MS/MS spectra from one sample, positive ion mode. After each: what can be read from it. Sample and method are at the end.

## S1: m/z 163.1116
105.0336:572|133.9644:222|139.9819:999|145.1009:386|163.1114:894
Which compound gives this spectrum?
C11H15O+; most likely C11H14O as [M+H]+. No structure assigned. Energy setting: 28.

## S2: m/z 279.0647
121.0282:999 C7H5O2+|122.0314:59|219.0797:113|237.0904:113|279.0646:522 precursor
What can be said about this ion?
Tentative composition C17H11O4+. (p = 0.87). Energy setting: 28.

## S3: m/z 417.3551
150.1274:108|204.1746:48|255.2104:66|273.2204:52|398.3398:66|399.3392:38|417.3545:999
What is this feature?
C27H46NO2+; most likely C27H45NO2 as [M+H]+. No structure assigned. The selected precursor is its M+1 isotope peak. (p = 0.72). Energy setting: 28.

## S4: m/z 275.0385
91.0543:97 C7H7+|129.0697:188 C10H9+|158.9760:999 C7H5Cl2+|159.9793:69|160.9730:215|196.9914:20|275.0381:212 precursor
What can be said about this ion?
Tentative composition C16H13Cl2+. (p = 0.80). Energy setting: 28.

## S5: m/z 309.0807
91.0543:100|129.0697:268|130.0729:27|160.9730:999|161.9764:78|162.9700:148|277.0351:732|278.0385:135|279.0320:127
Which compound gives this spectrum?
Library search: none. Formula: undetermined. Fragments with one fitting formula: 129.0697 C10H9+, 91.0543 C7H7+. Energy setting: 28.

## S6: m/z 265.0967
118.0651:162 C8H8N+|120.0444:186 C7H6NO+|148.0390:707 C8H6NO2+|265.0965:999 precursor
Which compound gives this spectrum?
C16H13N2O2+; most likely C16H12N2O2 as [M+H]+. No structure assigned. (p = 0.87). Energy setting: 28.
Structure candidates for C16H12N2O2 [M+H]+, most likely first: 2-(2-phenylaziridin-1-yl)isoindole-1,3-dione, O=C1c2ccccc2C(=O)N1N1CC1c1ccccc1, p=16% | Cc1ccc(-c2nc3cc4nc(C)oc4cc3o2)cc1, p=5% | not listed, p=79%

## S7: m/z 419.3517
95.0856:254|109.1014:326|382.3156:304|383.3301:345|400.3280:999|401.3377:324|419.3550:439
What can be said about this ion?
Tentative composition C27H47O3+. Energy setting: 28.

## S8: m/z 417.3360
109.1011:528 C8H13+|150.1273:818|161.1324:493 C12H17+|255.2098:974 C19H27+|273.2209:717 C19H29O+|381.3148:569 C27H41O+|398.3404:902|399.3235:999
Annotation?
Ion formula C27H45O3+; adduct and structure open. Likely class: Steroids and steroid derivatives. (p = 0.98). Energy setting: 28.
Structure candidates for C27H44O3 [M+H]+, most likely first: CC1=C(CCC(C)CO)OC2CC3C4CCC5CC(O)CCC5(C)C4CCC3(C)C12, p=30% | CC1CCC2(OC1)OC1CC3C4CCC5CCC(O)CC5(C)C4CCC3(C)C1C2C, p=13% | Tigogenin, CC1CCC2(OC1)OC1CC3C4CCC5CC(O)CCC5(C)C4CCC3(C)C1C2C, p=11% | CC1COC2(CC3C(CC4C5CCC6CC(O)CCC6(C)C5CCC34C)O2)C(C)C1, p=7% | CC1CCC2(OC1)OC1CC3C4CCC5CCCCC5(C)C4CCC3(C)C1(O)C2C, p=6% | not listed, p=33%

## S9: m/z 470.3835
109.1012:409 C8H13+|187.1481:412 C14H19+|201.1634:627 C15H21+|205.1581:559 C14H21O+|381.3134:999|399.3253:701 C27H43O2+|407.3317:412|417.3348:740
Best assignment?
Ion formula C27H52NO5+; adduct and structure open. Likely class: Steroids and steroid derivatives. (p = 0.98). Energy setting: 28.

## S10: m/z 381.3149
109.1012:135 C8H13+|159.1166:104 C12H15+|363.3017:145|381.3139:999 precursor
Identity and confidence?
Tentative composition C27H41O+. (p = 0.59). Energy setting: 28.
Structure candidates for C27H40O [M+H]+, most likely first: CC(C)=CCCC(C)C1CCC2C3C=CC4=CC(=O)CCC4(C)C3CCC12C, p=24% | CC1(C)C2CCC3C(=O)C4CCCC5C4C3C2C2C3C1CCCC3C(C)(C)C52, p=4% | C=C(C)CCCC(C)C1CCC2C3=CCC4=CC(=O)CCC4(C)C3CCC21C, p=4% | not listed, p=68%

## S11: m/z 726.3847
150.0910:214 C9H12NO+|309.1230:118 C18H17N2O3+|343.1659:202 C19H23N2O4+|344.1713:210 C17H22N5O3+|416.1963:300 C25H26N3O3+|541.2790:290 C32H37N4O4+|601.3033:130|726.3842:999 precursor
Which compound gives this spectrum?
Tentative composition C41H52N5O7+. (p = 0.54). Energy setting: 28.

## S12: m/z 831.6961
416.3512:999 C27H46NO2+|417.3545:226
Annotation?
Tentative composition C54H91N2O4+. This ion alone may not settle the call. (p = 0.87). Energy setting: 28.

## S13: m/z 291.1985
69.0702:140 C5H9+|83.0859:127 C6H11+|273.1876:999 C15H29O2S+|274.1912:150
What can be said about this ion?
C15H31O3S+; most likely C15H30O3S as [M+H]+. No structure assigned. (p = 0.76). Energy setting: 28.

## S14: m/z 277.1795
81.0700:108 C6H9+|111.0440:130 C6H7O2+|137.0595:999 C8H9O2+|160.9731:152|277.1797:185 precursor
What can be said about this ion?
Tentatively shogaol, CCCCCC=CC(=O)CCc1ccc(O)c(OC)c1 or a related isomer (C17H24O3, [M+H]+). (p = 0.53). Energy setting: 28.
Structure candidates for C17H24O3 [M+H]+, most likely first: shogaol, CCCCCC=CC(=O)CCc1ccc(O)c(OC)c1, p=22% | 2-(4-hydroxyphenyl)ethenyl nonanoate, CCCCCCCCC(=O)OC=Cc1ccc(O)cc1, p=5% | not listed, p=73%

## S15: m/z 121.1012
79.0544:739 C6H7+|93.0700:688 C7H9+|121.1011:999 precursor
What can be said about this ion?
Ion formula C9H13+; adduct and structure open. (p = 1.00). Energy setting: 28.
